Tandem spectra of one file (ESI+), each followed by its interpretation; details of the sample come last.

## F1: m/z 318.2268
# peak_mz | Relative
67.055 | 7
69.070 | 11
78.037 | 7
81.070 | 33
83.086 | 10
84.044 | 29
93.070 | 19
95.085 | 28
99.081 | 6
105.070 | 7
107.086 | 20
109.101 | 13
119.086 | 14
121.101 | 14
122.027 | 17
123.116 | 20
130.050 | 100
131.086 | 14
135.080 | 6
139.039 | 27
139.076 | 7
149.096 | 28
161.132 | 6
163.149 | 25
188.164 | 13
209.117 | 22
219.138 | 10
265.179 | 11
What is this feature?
Tentative composition C16H32NO5+. Retention time: 250 s.
Assigned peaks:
  m/z 67.055 C5H7+
  m/z 69.070 C5H9+
  m/z 81.070 C6H9+
  m/z 83.086 C6H11+
  m/z 93.070 C7H9+
  m/z 95.085 C7H11+
  m/z 99.081 C6H11O+
  m/z 105.070 C8H9+
  m/z 107.086 C8H11+
  m/z 109.101 C8H13+
  m/z 119.086 C9H11+
  m/z 121.101 C9H13+
  m/z 123.116 C9H15+
  m/z 131.086 C10H11+
  m/z 135.080 C9H11O+
  m/z 139.039 C7H7O3+
  m/z 139.076 C8H11O2+
  m/z 149.096 C10H13O+
  m/z 161.132 C12H17+
  m/z 163.149 C12H19+
  m/z 188.164 C10H22NO2+
  m/z 219.138 C14H19O2+
  m/z 265.179 C16H25O3+

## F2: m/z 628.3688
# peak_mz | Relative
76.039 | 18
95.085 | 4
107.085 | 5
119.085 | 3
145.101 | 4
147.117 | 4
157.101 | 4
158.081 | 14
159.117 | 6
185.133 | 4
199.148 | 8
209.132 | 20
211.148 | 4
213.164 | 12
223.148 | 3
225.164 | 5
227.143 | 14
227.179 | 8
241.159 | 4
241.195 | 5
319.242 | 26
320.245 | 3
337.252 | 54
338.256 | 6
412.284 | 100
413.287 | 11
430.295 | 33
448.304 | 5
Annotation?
Ion C32H54NO11+, likely [M+H]+ of C32H53NO11; structure open. Retention time: 251 s.
Chance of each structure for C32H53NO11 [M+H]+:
  CC(CCC(=O)NCC(=O)O)C1CCC2C3C(O)CC4CC(OC5OC(CO)C(O)C(O)C5O)CCC4(C)C3CC(O)C12C (in silico) (0.08)
  CC(CCC(=O)NCC(=O)O)C1CCC2C3C(O)CC4CC(O)CCC4(C)C3CC(OC3OC(CO)C(O)C(O)C3O)C12C (in silico) (0.03)
  other (0.89)
Assigned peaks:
  m/z 76.039 C2H6NO2+
  m/z 107.085 C8H11+
  m/z 158.081 C7H12NO3+
  m/z 159.117 C12H15+
  m/z 199.148 C15H19+
  m/z 209.132 C16H17+
  m/z 211.148 C16H19+
  m/z 213.164 C16H21+
  m/z 225.164 C17H21+
  m/z 227.143 C16H19O+
  m/z 227.179 C17H23+
  m/z 241.195 C18H25+
  m/z 319.242 C24H31+
  m/z 337.252 C24H33O+
  m/z 430.295 C26H40NO4+
  m/z 448.304 C26H42NO5+

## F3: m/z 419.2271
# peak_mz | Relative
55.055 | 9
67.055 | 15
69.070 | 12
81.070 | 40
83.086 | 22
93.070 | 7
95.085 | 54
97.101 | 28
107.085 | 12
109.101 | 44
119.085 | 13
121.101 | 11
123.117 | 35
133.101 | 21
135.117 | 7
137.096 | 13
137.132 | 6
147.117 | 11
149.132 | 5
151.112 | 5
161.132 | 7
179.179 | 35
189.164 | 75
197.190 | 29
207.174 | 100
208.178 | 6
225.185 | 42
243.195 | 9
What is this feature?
Ion C20H35O9+, likely [M+H]+ of C20H34O9; structure open. Retention time: 253 s.
Assigned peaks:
  m/z 55.055 C4H7+
  m/z 67.055 C5H7+
  m/z 69.070 C5H9+
  m/z 81.070 C6H9+
  m/z 83.086 C6H11+
  m/z 93.070 C7H9+
  m/z 95.085 C7H11+
  m/z 97.101 C7H13+
  m/z 107.085 C8H11+
  m/z 109.101 C8H13+
  m/z 119.085 C9H11+
  m/z 121.101 C9H13+
  m/z 123.117 C9H15+
  m/z 133.101 C10H13+
  m/z 135.117 C10H15+
  m/z 137.096 C9H13O+
  m/z 137.132 C10H17+
  m/z 147.117 C11H15+
  m/z 149.132 C11H17+
  m/z 151.112 C10H15O+
  m/z 161.132 C12H17+
  m/z 179.179 C13H23+
  m/z 189.164 C14H21+
  m/z 197.190 C13H25O+
  m/z 207.174 C14H23O+
  m/z 225.185 C14H25O2+
  m/z 243.195 C14H27O3+

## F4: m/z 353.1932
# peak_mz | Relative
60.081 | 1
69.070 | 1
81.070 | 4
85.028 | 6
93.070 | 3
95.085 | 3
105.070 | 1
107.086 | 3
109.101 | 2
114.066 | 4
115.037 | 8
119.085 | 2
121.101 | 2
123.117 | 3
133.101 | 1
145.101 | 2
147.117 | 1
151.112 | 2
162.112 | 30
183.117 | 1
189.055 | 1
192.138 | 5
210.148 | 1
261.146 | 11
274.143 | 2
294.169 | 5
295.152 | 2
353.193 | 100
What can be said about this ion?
Ion formula C17H30NaO6+; adduct and structure open. This ion alone may not settle the call. Retention time: 255 s.

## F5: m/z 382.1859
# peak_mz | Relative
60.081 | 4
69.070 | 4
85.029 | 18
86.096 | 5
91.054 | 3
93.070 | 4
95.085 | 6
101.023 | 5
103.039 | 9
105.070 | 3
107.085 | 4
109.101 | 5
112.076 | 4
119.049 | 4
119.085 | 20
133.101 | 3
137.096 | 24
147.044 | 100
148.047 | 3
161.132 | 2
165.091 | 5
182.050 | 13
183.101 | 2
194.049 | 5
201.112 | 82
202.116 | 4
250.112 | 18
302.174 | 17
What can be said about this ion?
Ion C19H28NO7+, likely [M+NH4]+ of C19H24O7; structure open. Retention time: 255 s.
Assigned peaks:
  m/z 85.029 C4H5O2+
  m/z 95.085 C7H11+
  m/z 101.023 C4H5O3+
  m/z 103.039 C4H7O3+
  m/z 109.101 C8H13+
  m/z 119.085 C9H11+
  m/z 137.096 C9H13O+
  m/z 147.044 C9H7O2+
  m/z 165.091 C10H13O2+
  m/z 201.112 C10H17O4+
  m/z 302.174 C18H24NO3+

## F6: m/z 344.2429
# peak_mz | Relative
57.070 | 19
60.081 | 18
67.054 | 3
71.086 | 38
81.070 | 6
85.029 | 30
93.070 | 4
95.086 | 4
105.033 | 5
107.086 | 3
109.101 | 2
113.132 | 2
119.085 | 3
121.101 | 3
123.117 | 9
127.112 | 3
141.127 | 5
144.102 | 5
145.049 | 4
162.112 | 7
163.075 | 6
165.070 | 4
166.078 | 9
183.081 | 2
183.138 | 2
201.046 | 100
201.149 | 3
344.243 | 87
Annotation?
Ion formula C18H34NO5+; adduct and structure open. A better scan would help confirm this. Retention time: 255 s.
Assigned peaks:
  m/z 57.070 C4H9+
  m/z 60.081 C3H10N+
  m/z 71.086 C5H11+
  m/z 81.070 C6H9+
  m/z 85.029 C4H5O2+
  m/z 93.070 C7H9+
  m/z 95.086 C7H11+
  m/z 105.033 C7H5O+
  m/z 123.117 C9H15+
  m/z 141.127 C9H17O+
  m/z 144.102 C7H14NO2+
  m/z 162.112 C7H16NO3+
  m/z 163.075 C10H11O2+
  m/z 344.243 precursor

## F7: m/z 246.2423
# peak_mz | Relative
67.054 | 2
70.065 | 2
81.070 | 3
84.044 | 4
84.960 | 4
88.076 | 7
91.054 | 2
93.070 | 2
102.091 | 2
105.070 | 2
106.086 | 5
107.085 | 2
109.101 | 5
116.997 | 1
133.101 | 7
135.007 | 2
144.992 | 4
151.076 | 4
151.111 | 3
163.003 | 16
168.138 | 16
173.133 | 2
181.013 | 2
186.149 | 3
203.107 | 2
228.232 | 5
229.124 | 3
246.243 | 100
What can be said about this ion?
Ion formula C14H32NO2+; adduct and structure open. Retention time: 256 s.

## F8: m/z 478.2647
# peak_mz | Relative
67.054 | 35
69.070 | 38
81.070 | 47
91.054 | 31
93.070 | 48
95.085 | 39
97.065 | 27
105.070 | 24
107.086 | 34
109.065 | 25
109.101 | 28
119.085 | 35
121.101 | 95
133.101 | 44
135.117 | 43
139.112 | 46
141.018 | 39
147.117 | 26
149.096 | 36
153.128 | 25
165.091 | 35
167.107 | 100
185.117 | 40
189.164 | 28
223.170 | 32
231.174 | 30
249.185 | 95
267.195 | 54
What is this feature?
Tentative formulas, best first: C22H40NO10+ (score 0.84, explains 100%); C23H44NO5S2+ (score 0.11, explains 100%). Top candidate: [M+NH4]+ of C22H36O10. Assuming C22H40NO10+: assigned ions: 267.195 C16H27O3+, 249.185 C16H25O2+, 231.174 C16H23O+, 223.170 C14H23O2+, 189.164 C14H21+, 185.117 C10H17O3+, 167.107 C10H15O2+, 165.091 C10H13O2+, 153.128 C10H17O+, 149.096 C10H13O+, 147.117 C11H15+, 141.018 C6H5O4+, 139.112 C9H15O+, 135.117 C10H15+, 133.101 C10H13+, 121.101 C9H13+, 119.085 C9H11+, 109.101 C8H13+, 109.065 C7H9O+, 107.086 C8H11+, 105.070 C8H9+, 97.065 C6H9O+, 95.085 C7H11+, 93.070 C7H9+, 91.054 C7H7+, 81.070 C6H9+, 69.070 C5H9+, 67.054 C5H7+. Retention time: 256 s.

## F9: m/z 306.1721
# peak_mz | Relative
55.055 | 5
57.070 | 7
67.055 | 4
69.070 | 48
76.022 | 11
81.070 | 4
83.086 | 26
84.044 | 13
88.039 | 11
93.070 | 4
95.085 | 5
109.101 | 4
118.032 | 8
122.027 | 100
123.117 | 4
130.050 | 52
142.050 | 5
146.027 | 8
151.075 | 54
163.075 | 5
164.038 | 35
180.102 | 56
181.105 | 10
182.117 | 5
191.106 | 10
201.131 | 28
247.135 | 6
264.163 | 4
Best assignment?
Tentative formulas, best first: C14H28NO4S+ (score 0.51, explains 92%). Top candidate: [M+H]+ of C14H27NO4S. Assuming C14H28NO4S+: fragment formulas: 247.135 C12H23O3S+, 201.131 C11H21OS+, 191.106 C12H15O2+, 182.117 C10H16NO2+, 164.038 C5H10NO3S+, 163.075 C10H11O2+, 151.075 C9H11O2+, 146.027 C5H8NO2S+, 142.050 C6H8NO3+, 130.050 C5H8NO3+, 123.117 C9H15+, 122.027 C3H8NO2S+, 118.032 C4H8NOS+, 109.101 C8H13+, 95.085 C7H11+, 88.039 C3H6NO2+, 84.044 C4H6NO+, 83.086 C6H11+, 81.070 C6H9+, 76.022 C2H6NS+, 69.070 C5H9+, 57.070 C4H9+, 55.055 C4H7+. Retention time: 257 s.

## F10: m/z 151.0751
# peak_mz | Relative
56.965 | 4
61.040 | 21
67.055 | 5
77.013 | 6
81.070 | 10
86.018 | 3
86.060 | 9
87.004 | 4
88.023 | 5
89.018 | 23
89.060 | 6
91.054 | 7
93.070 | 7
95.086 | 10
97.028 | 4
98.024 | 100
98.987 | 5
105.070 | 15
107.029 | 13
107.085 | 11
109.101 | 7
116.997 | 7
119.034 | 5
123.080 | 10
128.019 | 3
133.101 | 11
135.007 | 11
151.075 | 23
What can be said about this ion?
Ion formula C9H11O2+; adduct and structure open. Some main peaks are unassigned, so the spectrum may be mixed. Retention time: 257 s.

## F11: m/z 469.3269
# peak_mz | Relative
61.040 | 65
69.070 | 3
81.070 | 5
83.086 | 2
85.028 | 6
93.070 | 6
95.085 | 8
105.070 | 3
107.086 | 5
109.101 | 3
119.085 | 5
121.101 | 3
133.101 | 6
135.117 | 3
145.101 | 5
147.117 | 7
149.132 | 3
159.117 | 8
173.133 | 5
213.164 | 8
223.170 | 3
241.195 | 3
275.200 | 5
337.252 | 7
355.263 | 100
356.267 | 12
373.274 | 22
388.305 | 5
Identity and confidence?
Ion C25H45N2O6+, likely [M+NH4]+ of C25H41NO6; structure open. Retention time: 258 s.
Chance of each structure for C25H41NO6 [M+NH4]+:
  CC(CCC(=O)O)C1CCC2C3C(O)CC4CC(OC(N)=O)CCC4(C)C3CC(O)C12C (in silico) (0.22)
  other (0.78)
Assigned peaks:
  m/z 81.070 C6H9+
  m/z 85.028 C4H5O2+
  m/z 93.070 C7H9+
  m/z 95.085 C7H11+
  m/z 107.086 C8H11+
  m/z 119.085 C9H11+
  m/z 133.101 C10H13+
  m/z 145.101 C11H13+
  m/z 147.117 C11H15+
  m/z 159.117 C12H15+
  m/z 173.133 C13H17+
  m/z 213.164 C16H21+
  m/z 275.200 C18H27O2+
  m/z 337.252 C24H33O+
  m/z 355.263 C24H35O2+
  m/z 373.274 C24H37O3+
  m/z 388.305 C21H42NO5+

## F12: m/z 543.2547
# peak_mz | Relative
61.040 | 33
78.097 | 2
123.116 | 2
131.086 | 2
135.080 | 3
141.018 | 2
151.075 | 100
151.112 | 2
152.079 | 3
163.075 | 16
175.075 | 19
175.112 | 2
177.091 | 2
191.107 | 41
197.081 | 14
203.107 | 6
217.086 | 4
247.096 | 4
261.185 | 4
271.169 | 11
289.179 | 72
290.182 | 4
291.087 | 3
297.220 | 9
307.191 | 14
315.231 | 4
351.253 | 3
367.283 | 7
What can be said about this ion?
Tentative formulas, best first: C25H39N2O11+ (score 0.53, explains 100%). Assuming C25H39N2O11+: fragment formulas: 367.283 C22H39O4+, 315.231 C21H31O2+, 307.191 C18H27O4+, 297.220 C21H29O+, 289.179 C18H25O3+, 271.169 C18H23O2+, 261.185 C17H25O2+, 247.096 C14H15O4+, 203.107 C13H15O2+, 197.081 C10H13O4+, 191.107 C12H15O2+, 175.075 C11H11O2+, 163.075 C10H11O2+, 151.075 C9H11O2+. Retention time: 258 s.

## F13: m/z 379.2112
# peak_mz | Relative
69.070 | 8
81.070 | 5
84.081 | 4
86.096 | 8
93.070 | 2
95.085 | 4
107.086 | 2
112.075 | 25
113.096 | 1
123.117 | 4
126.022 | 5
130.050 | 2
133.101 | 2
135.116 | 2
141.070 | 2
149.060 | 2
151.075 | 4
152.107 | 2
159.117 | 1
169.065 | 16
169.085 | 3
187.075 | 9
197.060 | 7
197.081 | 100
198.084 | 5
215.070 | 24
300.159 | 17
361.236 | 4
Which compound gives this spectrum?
[M+H]+ of C21H30O6, probably CCCCCCCCCC(=CC1=C(C)C(=O)C(OC)=C(OC)C1=O)C(=O)O. Retention time: 258 s.
Chance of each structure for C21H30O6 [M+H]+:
  CCCCCCCCCC(=CC1=C(C)C(=O)C(OC)=C(OC)C1=O)C(=O)O (0.71)
  other (0.29)
Assigned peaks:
  m/z 69.070 C5H9+
  m/z 81.070 C6H9+
  m/z 95.085 C7H11+
  m/z 169.065 C12H9O+
  m/z 187.075 C12H11O2+
  m/z 197.060 C13H9O2+
  m/z 197.081 C10H13O4+

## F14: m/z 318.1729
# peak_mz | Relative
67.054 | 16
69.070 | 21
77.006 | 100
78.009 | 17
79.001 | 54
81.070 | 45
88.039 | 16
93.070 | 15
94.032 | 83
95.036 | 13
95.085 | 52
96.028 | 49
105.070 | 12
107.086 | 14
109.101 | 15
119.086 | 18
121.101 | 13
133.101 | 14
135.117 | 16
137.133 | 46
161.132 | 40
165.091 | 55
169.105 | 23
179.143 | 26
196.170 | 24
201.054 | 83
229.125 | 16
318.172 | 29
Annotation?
Tentative composition C15H28NO4S+. Retention time: 259 s.
Assigned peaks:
  m/z 67.054 C5H7+
  m/z 69.070 C5H9+
  m/z 77.006 C2H5OS+
  m/z 81.070 C6H9+
  m/z 88.039 C3H6NO2+
  m/z 93.070 C7H9+
  m/z 94.032 C2H8NOS+
  m/z 95.085 C7H11+
  m/z 105.070 C8H9+
  m/z 107.086 C8H11+
  m/z 109.101 C8H13+
  m/z 119.086 C9H11+
  m/z 121.101 C9H13+
  m/z 133.101 C10H13+
  m/z 135.117 C10H15+
  m/z 137.133 C10H17+
  m/z 161.132 C12H17+
  m/z 165.091 C10H13O2+
  m/z 169.105 C10H17S+
  m/z 179.143 C12H19O+
  m/z 196.170 C12H22NO+
  m/z 229.125 C12H21O2S+
  m/z 318.172 precursor

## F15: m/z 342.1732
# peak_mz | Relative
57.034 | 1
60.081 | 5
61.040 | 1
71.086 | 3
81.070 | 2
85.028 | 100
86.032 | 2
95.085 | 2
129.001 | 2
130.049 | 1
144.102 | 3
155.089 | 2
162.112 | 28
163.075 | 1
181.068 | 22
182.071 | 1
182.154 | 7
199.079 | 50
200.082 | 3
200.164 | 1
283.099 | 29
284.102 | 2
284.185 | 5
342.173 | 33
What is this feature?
Ion C17H28NO4S+, likely [M+H]+ of C17H27NO4S; structure open. A better scan would help confirm this. Retention time: 259 s.
Assigned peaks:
  m/z 60.081 C3H10N+
  m/z 85.028 C4H5O2+
  m/z 162.112 C7H16NO3+
  m/z 181.068 C10H13OS+
  m/z 182.154 C11H20NO+
  m/z 199.079 C10H15O2S+
  m/z 283.099 C14H19O4S+
  m/z 284.185 C15H26NO4+
  m/z 342.173 precursor

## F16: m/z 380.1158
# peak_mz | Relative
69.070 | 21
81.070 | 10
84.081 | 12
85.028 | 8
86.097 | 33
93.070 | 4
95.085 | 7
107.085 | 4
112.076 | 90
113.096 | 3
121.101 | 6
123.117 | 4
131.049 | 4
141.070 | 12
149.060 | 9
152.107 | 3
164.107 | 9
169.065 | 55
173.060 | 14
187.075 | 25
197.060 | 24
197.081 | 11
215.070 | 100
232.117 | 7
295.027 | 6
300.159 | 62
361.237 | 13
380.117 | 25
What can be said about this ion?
Ion C18H22NO6S+, likely [M+H]+ of C18H21NO6S; structure open. Retention time: 260 s.
Chance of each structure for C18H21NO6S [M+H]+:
  O=C(C=CC=CC=Cc1ccc(OS(=O)(=O)O)c(O)c1)N1CCCCC1 (in silico) (0.05)
  O=C(C=CC=CC=Cc1ccc(O)c(OS(=O)(=O)O)c1)N1CCCCC1 (in silico) (0.05)
  other (0.90)
Assigned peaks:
  m/z 69.070 C5H9+
  m/z 81.070 C6H9+
  m/z 84.081 C5H10N+
  m/z 85.028 C4H5O2+
  m/z 86.097 C5H12N+
  m/z 95.085 C7H11+
  m/z 112.076 C6H10NO+
  m/z 121.101 C9H13+
  m/z 141.070 C11H9+
  m/z 149.060 C9H9O2+
  m/z 164.107 C10H14NO+
  m/z 169.065 C12H9O+
  m/z 173.060 C11H9O2+
  m/z 187.075 C12H11O2+
  m/z 197.060 C13H9O2+
  m/z 197.081 C10H13O4+
  m/z 215.070 C13H11O3+
  m/z 232.117 C10H18NO5+
  m/z 295.027 C13H11O6S+
  m/z 300.159 C18H22NO3+
  m/z 380.117 precursor

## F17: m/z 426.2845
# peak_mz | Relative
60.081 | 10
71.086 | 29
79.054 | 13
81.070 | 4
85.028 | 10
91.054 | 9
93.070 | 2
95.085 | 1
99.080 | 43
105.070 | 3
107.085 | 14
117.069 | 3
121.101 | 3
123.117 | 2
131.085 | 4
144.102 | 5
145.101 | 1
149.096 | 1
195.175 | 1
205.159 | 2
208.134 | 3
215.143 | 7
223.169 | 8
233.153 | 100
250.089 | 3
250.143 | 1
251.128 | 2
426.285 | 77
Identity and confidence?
Tentative composition C23H40NO6+. Retention time: 260 s.
Assigned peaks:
  m/z 60.081 C3H10N+
  m/z 71.086 C5H11+
  m/z 79.054 C6H7+
  m/z 81.070 C6H9+
  m/z 85.028 C4H5O2+
  m/z 91.054 C7H7+
  m/z 99.080 C6H11O+
  m/z 107.085 C8H11+
  m/z 144.102 C7H14NO2+
  m/z 215.143 C15H19O+
  m/z 223.169 C14H23O2+
  m/z 233.153 C15H21O2+
  m/z 426.285 precursor

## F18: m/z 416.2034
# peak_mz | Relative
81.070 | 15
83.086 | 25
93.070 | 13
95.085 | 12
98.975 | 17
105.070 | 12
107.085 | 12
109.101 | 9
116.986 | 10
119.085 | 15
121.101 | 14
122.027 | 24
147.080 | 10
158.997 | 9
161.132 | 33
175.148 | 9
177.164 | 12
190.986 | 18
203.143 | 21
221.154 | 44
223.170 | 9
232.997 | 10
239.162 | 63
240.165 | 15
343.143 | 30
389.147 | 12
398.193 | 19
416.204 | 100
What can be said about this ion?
Ion C21H31NNaO6+, likely [M+Na]+ of C21H31NO6; structure open. This ion alone may not settle the call. Retention time: 260 s.
Assigned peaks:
  m/z 81.070 C6H9+
  m/z 83.086 C6H11+
  m/z 93.070 C7H9+
  m/z 95.085 C7H11+
  m/z 105.070 C8H9+
  m/z 107.085 C8H11+
  m/z 109.101 C8H13+
  m/z 119.085 C9H11+
  m/z 121.101 C9H13+
  m/z 147.080 C10H11O+
  m/z 161.132 C12H17+
  m/z 175.148 C13H19+
  m/z 177.164 C13H21+
  m/z 203.143 C14H19O+
  m/z 221.154 C14H21O2+
  m/z 223.170 C14H23O2+
  m/z 239.162 C12H24NaO3+
  m/z 398.193 C21H29NNaO5+
  m/z 416.204 precursor

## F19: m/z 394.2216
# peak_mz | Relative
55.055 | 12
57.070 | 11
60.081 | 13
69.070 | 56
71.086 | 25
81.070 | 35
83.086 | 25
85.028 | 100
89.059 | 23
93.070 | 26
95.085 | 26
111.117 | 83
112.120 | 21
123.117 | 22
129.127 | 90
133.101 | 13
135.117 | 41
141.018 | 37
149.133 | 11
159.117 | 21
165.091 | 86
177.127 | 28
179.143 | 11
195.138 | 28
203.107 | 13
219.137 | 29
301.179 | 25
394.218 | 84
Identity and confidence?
Tentative formulas, best first: C21H32NO6+ (score 0.79, explains 96%). Assuming C21H32NO6+: peaks explained: 301.179 C19H25O3+, 219.137 C14H19O2+, 203.107 C13H15O2+, 195.138 C12H19O2+, 179.143 C12H19O+, 177.127 C12H17O+, 165.091 C10H13O2+, 159.117 C12H15+, 149.133 C11H17+, 141.018 C6H5O4+, 135.117 C10H15+, 133.101 C10H13+, 129.127 C8H17O+, 123.117 C9H15+, 111.117 C8H15+, 95.085 C7H11+, 93.070 C7H9+, 85.028 C4H5O2+, 83.086 C6H11+, 81.070 C6H9+, 71.086 C5H11+, 69.070 C5H9+, 57.070 C4H9+, 55.055 C4H7+. Retention time: 261 s.

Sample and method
Source: Homo sapiens
MS platform: Q Exactive
Sample: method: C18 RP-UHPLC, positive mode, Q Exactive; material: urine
Project: IIN - Seed Urine Data
Keywords: Urine, Diabetes, Human
MassIVE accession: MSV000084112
